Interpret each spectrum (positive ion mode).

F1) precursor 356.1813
++++ [>50%]: 103.040 [C4H7O3+]
+++ [15-50%]: 147.065 [C6H11O4+]	310.177 [C15H24N3O4+ loss of CH2O2]	356.182 [C16H26N3O6+ (precursor)]
++ [4-15%]: 84.081 [C5H10N+]	86.097 [C5H12N+]	116.071 [C5H10NO2+]	119.071 [C5H11O3+]	205.107 [C9H17O5+]	242.114 [C10H16N3O4+]
Call: Ion formula probably C16H26N3O6+. Retention time: 245 s.

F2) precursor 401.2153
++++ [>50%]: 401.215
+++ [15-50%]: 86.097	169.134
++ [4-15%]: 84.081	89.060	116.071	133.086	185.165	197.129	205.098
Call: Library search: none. Formula: undetermined. Low-mass fragments fit 133.086 C6H13O3+, 116.071 C5H10NO2+, 89.060 C4H9O2+, 86.097 C5H12N+, 84.081 C5H10N+. Commonly read as 133.086 (polyethylene glycol unit), 89.060 (polyethylene glycol unit), 86.097 (leucine or isoleucine immonium), though other structures fit. Retention time: 240 s.

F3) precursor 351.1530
++++ [>50%]: 238.069 [C9H13NNaO5+]	351.152 [C15H24N2NaO6+ (precursor)]
+++ [15-50%]: 192.138 [C12H18NO+]
++ [4-15%]: 86.097 [C5H12N+]	120.081 [C8H10N+]	157.134 [C8H17N2O+]	174.128 [C12H16N+]	194.042 [C7H9NNaO4+]	251.137 [C11H20N2NaO3+]	254.100 [C10H17NNaO5+ loss of C5H7NO]
Call: Ion C15H24N2NaO6+, likely [M+Na]+ of C15H24N2O6; structure open. Retention time: 242 s.

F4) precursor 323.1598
++++ [>50%]: 164.071 [C9H10NO2+]	182.081 [C9H12NO3+]
+++ [15-50%]: 124.076 [C7H10NO+]	195.138 [C12H19O2+]	213.148 [C12H21O3+]
++ [4-15%]: 81.070 [C6H9+]	97.065 [C6H9O+]	136.076 [C8H10NO+]	149.133 [C11H17+]	177.127 [C12H17O+]
Call: Ion formula probably C16H23N2O5+. A better scan would help confirm this. Retention time: 236 s.

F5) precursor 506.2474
++++ [>50%]: 200.092 [C9H14NO4+]
+++ [15-50%]: 313.176 [C15H25N2O5+]
++ [4-15%]: 86.097 [C5H12N+]	154.086 [C8H12NO2+]	182.081 [C9H12NO3+]	249.160 [C14H21N2O2+]	295.165 [C15H23N2O4+]	341.171 [C16H25N2O6+]
+ [<4%]: 424.325	460.245
Call: Ion formula probably C25H36N3O8+. A better scan would help confirm this. Retention time: 249 s.

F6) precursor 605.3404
++++ [>50%]: 236.113 [C9H18NO6+]	349.197 [C15H29N2O7+]
+++ [15-50%]: 86.097 [C5H12N+]	116.071 [C5H10NO2+]	244.129 [C10H18N3O4+]	377.192 [C16H29N2O8+]	490.276 [C22H40N3O9+]
++ [4-15%]: 147.077 [C5H11N2O3+]	187.144 [C9H19N2O2+]	229.155 [C11H21N2O3+]
Call: Ion C27H49N4O11+, likely [M+H]+ of C27H48N4O11; structure open. A better scan would help confirm this. Retention time: 235 s.

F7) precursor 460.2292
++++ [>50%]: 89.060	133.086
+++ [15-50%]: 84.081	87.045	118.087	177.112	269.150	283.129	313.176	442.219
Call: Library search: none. Ranked ion formulas (unconfirmed): C20H34N3O9+, score 0.89. The first would be C20H33N3O9 as [M+H]+. If C20H34N3O9+: peaks explained: 442.219 C20H32N3O8+, 313.176 C15H25N2O5+, 283.129 C13H19N2O5+, 269.150 C13H21N2O4+, 177.112 C8H17O4+, 133.086 C6H13O3+, 118.087 C5H12NO2+, 89.060 C4H9O2+, 87.045 C4H7O2+, 84.081 C5H10N+. Losses from the precursor: H2O to 442.219. Retention time: 249 s.

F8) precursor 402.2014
++++ [>50%]: 402.202 [C19H29N3NaO5+ (precursor)]
+++ [15-50%]: 188.068 [C9H11NNaO2+]	211.106 [C8H16N2NaO3+]	255.132 [C10H20N2NaO4+]	358.174 [C17H25N3NaO4+ loss of C2H4O]
++ [4-15%]: 84.081 [C5H10N+]	86.097 [C5H12N+]	116.071 [C5H10NO2+]	142.048 [C4H9NNaO3+]	209.126 [C9H18N2NaO2+]
Call: Tentatively Ile-Thr-Phe, CCC(C)C(N)C(=O)NC(C(=O)NC(Cc1ccccc1)C(=O)O)C(C)O or a related isomer (C19H29N3O5, [M+Na]+). Likely class: Polypeptides. Retention time: 236 s.

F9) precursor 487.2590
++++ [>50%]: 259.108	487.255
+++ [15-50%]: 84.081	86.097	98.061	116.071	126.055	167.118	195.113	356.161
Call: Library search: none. Formula: undetermined. Low-mass fragments fit 126.055 C6H8NO2+, 116.071 C5H10NO2+, 98.061 C5H8NO+, 86.097 C5H12N+, 84.081 C5H10N+. Commonly read as 86.097 (leucine or isoleucine immonium), 84.081 (lysine or pipecolate immonium), though other structures fit. Retention time: 249 s.

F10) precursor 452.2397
++++ [>50%]: 146.081 [C6H12NO3+]	259.165 [C12H23N2O4+]
+++ [15-50%]: 86.097 [C5H12N+]	100.076 [C5H10NO+]
++ [4-15%]: 156.066 [C7H10NO3+]	213.160 [C11H21N2O2+]	241.155 [C12H21N2O3+]	279.170 [C15H23N2O3+]	287.160 [C13H23N2O5+]
+ [<4%]: 173.092
Call: Ion C22H34N3O7+, likely [M+H]+ of C22H33N3O7; structure open. Likely class: Carboxylic acids and derivatives. Retention time: 248 s.

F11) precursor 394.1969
++++ [>50%]: 86.097 [C5H12N+]
+++ [15-50%]: 120.081 [C8H10N+]	166.086 [C9H12NO2+]	201.124 [C9H17N2O3+]	229.119 [C10H17N2O4+]	281.108
++ [4-15%]: 183.113 [C9H15N2O2+]	235.107	246.076 [C13H12NO4+]
+ [<4%]: 263.102
Call: Ion C19H28N3O6+, likely [M+H]+ of C19H27N3O6; structure open. Retention time: 237 s.
Possible structures for C19H27N3O6 [M+H]+ (probability): Ile-Asp-Phe, CCC(C)C(N)C(=O)NC(CC(=O)O)C(=O)NC(Cc1ccccc1)C(=O)O: 30% | Leu-Asp-Phe, CC(C)CC(N)C(=O)NC(CC(=O)O)C(=O)NC(Cc1ccccc1)C(=O)O: 12% | none of these: 58%

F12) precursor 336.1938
++++ [>50%]: 143.118 [C7H15N2O+]
+++ [15-50%]: 86.097 [C5H12N+]	120.081 [C8H10N+]	136.062	166.086 [C9H12NO2+]	171.113 [C8H15N2O2+]
++ [4-15%]: 75.056 [C2H7N2O+]	84.081 [C5H10N+]	130.087 [C6H12NO2+]	336.192 [C17H26N3O4+ (precursor)]
Call: Ion formula probably C17H26N3O4+. A better scan would help confirm this. Retention time: 245 s.
Possible structures for C17H25N3O4 [M+H]+ (probability): Gly-Leu-Phe, CC(C)CC(NC(=O)CN)C(=O)NC(Cc1ccccc1)C(=O)O: 16% | none of these: 84%

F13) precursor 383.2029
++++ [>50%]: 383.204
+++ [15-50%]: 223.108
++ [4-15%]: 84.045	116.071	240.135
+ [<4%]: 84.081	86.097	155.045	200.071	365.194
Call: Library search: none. Ranked ion formulas (unconfirmed): C16H27N6O5+, score 0.15. Losses from the precursor: H2O to 365.194. Low-mass fragments fit 155.045 C6H7N2O3+, 116.071 C5H10NO2+, 86.097 C5H12N+, 84.081 C5H10N+, 84.045 C4H6NO+. Commonly read as 84.045 (glutamate or glutamine fragment), though other structures fit. Retention time: 249 s.

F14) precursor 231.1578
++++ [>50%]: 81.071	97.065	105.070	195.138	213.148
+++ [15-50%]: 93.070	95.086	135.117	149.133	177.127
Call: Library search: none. Formula: undetermined. Losses from the precursor: H2O to 213.148, 2 H2O to 195.138, 3 H2O to 177.127. Low-mass fragments fit 97.065 C6H9O+, 95.086 C7H11+, 81.071 C6H9+. Retention time: 233 s.

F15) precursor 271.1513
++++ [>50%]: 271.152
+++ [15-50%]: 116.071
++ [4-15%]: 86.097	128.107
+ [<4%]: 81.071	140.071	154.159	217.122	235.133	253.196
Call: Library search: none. Formula: undetermined. Low-mass fragments fit 128.107 C7H14NO+. Retention time: 234 s.

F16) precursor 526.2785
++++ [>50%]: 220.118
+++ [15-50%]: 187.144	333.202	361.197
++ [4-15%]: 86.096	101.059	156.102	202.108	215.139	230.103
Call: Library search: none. Formula: undetermined. Low-mass fragments fit 156.102 C8H14NO2+, 86.096 C5H12N+. Retention time: 239 s.

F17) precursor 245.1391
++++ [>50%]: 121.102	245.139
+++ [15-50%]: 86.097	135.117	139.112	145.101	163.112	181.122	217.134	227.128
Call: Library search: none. Formula: undetermined. Losses from the precursor: H2O to 227.128, CH2O2 + H2O to 181.122. Low-mass fragments fit 139.112 C9H15O+, 135.117 C10H15+, 121.102 C9H13+, 86.097 C5H12N+. Commonly read as 86.097 (leucine or isoleucine immonium), though other structures fit. Retention time: 244 s.

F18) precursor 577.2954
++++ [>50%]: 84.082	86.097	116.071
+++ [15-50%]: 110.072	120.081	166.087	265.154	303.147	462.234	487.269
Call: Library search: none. Formula: undetermined. Low-mass fragments fit 120.081 C8H10N+, 116.071 C5H10NO2+, 86.097 C5H12N+, 84.082 C5H10N+. Commonly read as 120.081 (phenylalanine immonium), 86.097 (leucine or isoleucine immonium), 84.082 (lysine or pipecolate immonium), though other structures fit. Retention time: 233 s.

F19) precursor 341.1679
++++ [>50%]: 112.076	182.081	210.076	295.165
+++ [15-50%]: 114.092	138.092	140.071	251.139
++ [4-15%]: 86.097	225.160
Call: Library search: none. Formula: undetermined. Low-mass fragments fit 140.071 C7H10NO2+, 138.092 C8H12NO+, 114.092 C6H12NO+, 112.076 C6H10NO+, 86.097 C5H12N+. Retention time: 247 s.

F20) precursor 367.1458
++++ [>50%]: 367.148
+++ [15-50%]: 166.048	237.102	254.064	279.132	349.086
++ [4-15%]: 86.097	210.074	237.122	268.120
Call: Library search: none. Formula: undetermined. Low-mass fragments fit 86.097 C5H12N+. Commonly read as 86.097 (leucine or isoleucine immonium), though other structures fit. Retention time: 240 s.

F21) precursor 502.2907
++++ [>50%]: 236.128 [C13H18NO3+]	502.293 [C27H40N3O6+ (precursor)]
+++ [15-50%]: 86.097 [C5H12N+]	137.060 [C8H9O2+]
++ [4-15%]: 84.081 [C5H10N+]	116.071 [C5H10NO2+]	179.070 [C10H11O3+]	235.144 [C13H19N2O2+]	250.144 [C14H20NO3+]	307.201 [C17H27N2O3+]
Call: Ion C27H40N3O6+, likely [M+H]+ of C27H39N3O6; structure open. Likely class: Phenols. Retention time: 242 s.
Possible structures for C27H39N3O6 [M+H]+ (probability): COc1cc(CCC(=O)NCCCCNCCCNC(=O)CCc2ccc(O)c(OC)c2)ccc1O (in silico): 11% | COc1ccc(CCC(=O)NCCCCNCCCNC(=O)CCc2ccc(OC)c(O)c2)cc1O (in silico): 7% | none of these: 82%

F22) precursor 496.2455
++++ [>50%]: 496.245 [C27H34N3O6+ (precursor)]
+++ [15-50%]: 408.144 [C23H22NO6+ loss of C4H12N2]
++ [4-15%]: 149.060 [C9H9O2+]	175.039 [C10H7O3+]	190.107 [C8H16NO4+]	303.192 [C14H27N2O5+]	325.107 [C19H17O5+]	351.086 [C20H15O6+]	478.233 [C27H32N3O5+ loss of H2O]	479.218 [C27H31N2O6+ loss of NH3]
Call: Ion C27H34N3O6+, likely [M+H]+ of C27H33N3O6; structure open. A better scan would help confirm this. Retention time: 245 s.
Possible structures for C27H33N3O6 [M+H]+ (probability): COc1ccc2cc1Oc1cc(cc(OC)c1O)C=CC(=O)NCCCCNCCCNC(=O)C=C2: 6% | COc1cc2ccc1Oc1cc(cc(OC)c1O)C=CC(=O)NCCCCNCCCNC(=O)C=C2 (in silico): 4% | COc1c2ccc(c1OC)Oc1cc(ccc1O)C=CC(=O)NCCCNCCCCNC(=O)C=C2: 3% | none of these: 87%

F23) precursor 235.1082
++++ [>50%]: 217.097 [C12H13N2O2+ loss of H2O]	235.108 [C12H15N2O3+ (precursor)]
+++ [15-50%]: 191.082 [C10H11N2O2+ loss of C2H4O]
++ [4-15%]: 147.092 [C9H11N2+ loss of C3H4O3]	189.102 [C11H13N2O+ loss of CH2O2]	217.051
+ [<4%]: 145.076	161.107 [C10H13N2+ loss of C2H2O3]	173.071 [C10H9N2O+ loss of C2H6O2]
Call: Tentatively 4-(2-hydroxyethyl)-6,7-dimethyl-1H-quinoxaline-2,3-dione, Cc1cc2[nH]c(=O)c(=O)n(CCO)c2cc1C (C12H14N2O3, [M+H]+). Retention time: 241 s.
Possible structures for C12H14N2O3 [M+H]+ (probability): 4-(2-hydroxyethyl)-6,7-dimethyl-1H-quinoxaline-2,3-dione, Cc1cc2[nH]c(=O)c(=O)n(CCO)c2cc1C: 55% | none of these: 45%

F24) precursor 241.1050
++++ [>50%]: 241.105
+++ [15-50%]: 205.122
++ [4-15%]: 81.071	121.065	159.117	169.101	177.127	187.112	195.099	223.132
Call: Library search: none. Formula: undetermined. Losses from the precursor: CH2O2 to 195.099. Low-mass fragments fit 169.101 C13H13+, 81.071 C6H9+. Retention time: 249 s.

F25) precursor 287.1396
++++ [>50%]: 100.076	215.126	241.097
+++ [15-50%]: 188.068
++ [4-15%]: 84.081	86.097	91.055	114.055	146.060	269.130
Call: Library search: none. Formula: undetermined. Losses from the precursor: H2O to 269.130, C2H6O to 241.097. Low-mass fragments fit 114.055 C5H8NO2+, 100.076 C5H10NO+, 91.055 C7H7+, 86.097 C5H12N+, 84.081 C5H10N+. Retention time: 235 s.

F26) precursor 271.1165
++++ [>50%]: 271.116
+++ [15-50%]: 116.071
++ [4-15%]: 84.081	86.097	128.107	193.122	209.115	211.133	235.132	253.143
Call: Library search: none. Formula: undetermined. Low-mass fragments fit 128.107 C7H14NO+, 116.071 C5H10NO2+, 86.097 C5H12N+, 84.081 C5H10N+. Commonly read as 86.097 (leucine or isoleucine immonium), 84.081 (lysine or pipecolate immonium), though other structures fit. Retention time: 237 s.

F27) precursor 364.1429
++++ [>50%]: 122.027 [C3H8NO2S+]	225.112 [C12H17O4+]	229.089 [C11H17O3S+]	251.100	364.143 [C15H26NO7S+ (precursor)]
+++ [15-50%]: 76.022 [C2H6NS+]	189.091 [C12H13O2+]	202.017 [C7H8NO4S+]	282.116 [C14H20NO3S+ loss of CH6O4]	328.121 [C15H22NO5S+ loss of 2 H2O]
Call: Ion C15H26NO7S+, likely [M+H]+ of C15H25NO7S; structure open. A better scan would help confirm this. Retention time: 237 s.

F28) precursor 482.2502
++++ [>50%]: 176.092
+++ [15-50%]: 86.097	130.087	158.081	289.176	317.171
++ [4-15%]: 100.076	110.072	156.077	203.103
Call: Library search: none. Ranked ion formulas (unconfirmed): C23H36N3O8+, score 0.50. Low-mass fragments fit 158.081 C7H12NO3+, 156.077 C6H10N3O2+, 130.087 C6H12NO2+, 100.076 C5H10NO+, 86.097 C5H12N+. Commonly read as 86.097 (leucine or isoleucine immonium), though other structures fit. Retention time: 246 s.

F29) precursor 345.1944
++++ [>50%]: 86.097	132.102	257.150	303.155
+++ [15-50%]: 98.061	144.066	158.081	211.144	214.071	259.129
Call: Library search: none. Formula: undetermined. Low-mass fragments fit 144.066 C6H10NO3+, 132.102 C6H14NO2+, 98.061 C5H8NO+, 86.097 C5H12N+. Commonly read as 86.097 (leucine or isoleucine immonium), though other structures fit. Retention time: 238 s.

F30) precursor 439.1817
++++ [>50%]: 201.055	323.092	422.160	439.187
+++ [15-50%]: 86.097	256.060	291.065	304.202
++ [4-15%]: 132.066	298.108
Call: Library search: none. Formula: undetermined. Low-mass fragments fit 132.066 C5H10NO3+, 86.097 C5H12N+. Commonly read as 86.097 (leucine or isoleucine immonium), though other structures fit. Retention time: 244 s.

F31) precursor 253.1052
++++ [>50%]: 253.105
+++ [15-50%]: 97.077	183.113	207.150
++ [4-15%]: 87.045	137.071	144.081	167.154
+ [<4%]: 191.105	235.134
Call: The ion is C11H18NaO5+. This ion alone may not settle the call. Retention time: 238 s.

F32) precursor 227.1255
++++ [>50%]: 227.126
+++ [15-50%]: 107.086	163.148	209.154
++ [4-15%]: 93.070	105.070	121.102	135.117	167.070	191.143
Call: Ion formula probably C10H20NaO4+. This ion alone may not settle the call. Retention time: 240 s.

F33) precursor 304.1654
++++ [>50%]: 188.071 [C11H10NO2+]	205.097 [C11H13N2O2+ loss of C5H9NO]
++ [4-15%]: 127.087 [C6H11N2O+]	146.060 [C9H8NO+]	152.144 [C10H18N+]	304.162
+ [<4%]: 86.098	132.102	159.092	244.191
Call: [M+H]+ of C16H21N3O3; probably Val-trp, CC(C)C(N)C(=O)NC(Cc1c[nH]c2ccccc12)C(=O)O or a near isomer. Retention time: 239 s.
Possible structures for C16H21N3O3 [M+H]+ (probability): Val-trp, CC(C)C(N)C(=O)NC(Cc1c[nH]c2ccccc12)C(=O)O: 41% | 2-(2-aminopentanoylamino)-3-(1H-indol-3-yl)propanoic acid, CCCC(N)C(=O)NC(Cc1c[nH]c2ccccc12)C(=O)O: 5% | NCCCCC(=O)NC(Cc1c[nH]c2ccccc12)C(=O)O (in silico): 3% | none of these: 51%

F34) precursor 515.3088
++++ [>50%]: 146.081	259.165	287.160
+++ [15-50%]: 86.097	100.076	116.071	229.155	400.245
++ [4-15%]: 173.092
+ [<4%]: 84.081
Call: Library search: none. Formula: undetermined. Low-mass fragments fit 146.081 C6H12NO3+, 116.071 C5H10NO2+, 100.076 C5H10NO+, 86.097 C5H12N+. Commonly read as 86.097 (leucine or isoleucine immonium), though other structures fit. Retention time: 243 s.

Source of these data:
Organism: Mus musculus
Acquired on: Q Exactive
Study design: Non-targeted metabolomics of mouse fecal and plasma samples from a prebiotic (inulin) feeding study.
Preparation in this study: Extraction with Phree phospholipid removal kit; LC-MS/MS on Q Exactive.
Treatment: inulin prebiotic
Material: feces
Extract: Phree phospholipid removal kit
Title: Plasma and Fecal Samples
MassIVE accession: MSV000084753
